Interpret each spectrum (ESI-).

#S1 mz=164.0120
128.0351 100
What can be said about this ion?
The ion is C5H7ClNO3-. A better scan would help confirm this. Retention 1.9 min. CE 35.
Candidates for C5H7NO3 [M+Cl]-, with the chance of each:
- Pyroglutamic acid, O=C1CCC(C(=O)O)N1, p=0.27
- not listed, p=0.73
Annotated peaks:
- 128.0351 = C5H6NO3- loss of HCl

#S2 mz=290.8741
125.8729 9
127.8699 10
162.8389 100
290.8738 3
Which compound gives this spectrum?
Reads as inorganic or metal-containing ion. Retention 1.9 min. CE 35.

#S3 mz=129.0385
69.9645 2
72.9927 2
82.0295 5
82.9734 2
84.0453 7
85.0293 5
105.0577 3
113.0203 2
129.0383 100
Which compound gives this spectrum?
Ion formula probably C5H6NO3-. What was isolated is the M+1 isotope of that ion. Retention 1.9 min. CE 35.

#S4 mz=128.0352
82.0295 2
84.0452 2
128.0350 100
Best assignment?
The ion is C5H6NO3-. Likely class: Carboxylic acids and derivatives. Retention 1.9 min. CE 35.
Annotated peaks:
- 82.0295 = C4H4NO- loss of CH2O2
- 84.0452 = C4H6NO- loss of CO2
- 128.0350 = precursor

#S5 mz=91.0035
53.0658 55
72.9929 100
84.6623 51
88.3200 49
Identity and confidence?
Ion formula probably C2H3O4-. A better scan would help confirm this. Some main peaks are unassigned, so the spectrum may be mixed. Retention 1.9 min. CE 35.

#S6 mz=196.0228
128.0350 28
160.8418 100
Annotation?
The ion is C6H7NNaO5-. Another ion of the same compound would help confirm this. Some main peaks are unassigned, so the spectrum may be mixed. The spectrum may be mixed. Retention 1.9 min. CE 35.

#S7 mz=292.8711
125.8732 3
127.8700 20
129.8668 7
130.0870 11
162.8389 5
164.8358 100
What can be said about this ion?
Reads as inorganic or metal-containing ion. Retention 2.0 min. CE 35.

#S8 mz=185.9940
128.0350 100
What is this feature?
Ion C5H6ClNNaO3-, likely [M+Na-2H]- of C5H8ClNO3; structure open. Another ion of the same compound would help confirm this. Retention 1.9 min. CE 35.
Annotated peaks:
- 128.0350 = C5H6NO3- loss of ClNa

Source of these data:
Organism: Homo sapiens
Mass spectrometer: Thermo Fusion Tribrid Orbitrap
Material: colon biopsy
Clinical group: ulcerative colitis
Treatment: before FMT-AID
Sample metadata: chromatography: Reversed phase; ACQUITY UPLC CSH C18 (100 x 1 mm, 1.7 um); factor: Pre-FMT
Dataset: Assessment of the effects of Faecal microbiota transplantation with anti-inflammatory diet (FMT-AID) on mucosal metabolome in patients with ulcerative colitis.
